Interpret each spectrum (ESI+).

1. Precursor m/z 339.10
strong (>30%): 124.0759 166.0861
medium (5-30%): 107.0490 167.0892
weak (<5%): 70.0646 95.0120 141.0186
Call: Small ions: 124.0759 C7H10NO+. Retention 227 s. CE 15.

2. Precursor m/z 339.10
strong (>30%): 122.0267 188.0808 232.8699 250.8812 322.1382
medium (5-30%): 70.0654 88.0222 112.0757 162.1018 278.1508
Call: Small ions: 112.0757 C6H10NO+, 70.0654 C4H8N+. Retention 372 s. CE 15.

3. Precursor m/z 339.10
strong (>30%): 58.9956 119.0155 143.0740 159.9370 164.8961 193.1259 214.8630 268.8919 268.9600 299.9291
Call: No annotation. Retention 613 s. CE 15.

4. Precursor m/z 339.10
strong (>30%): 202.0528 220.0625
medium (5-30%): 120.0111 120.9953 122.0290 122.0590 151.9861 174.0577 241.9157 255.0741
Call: Unknown. Retention 202 s. CE 15.

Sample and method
Mass spectrometer: Waters SYNAPT G2-S
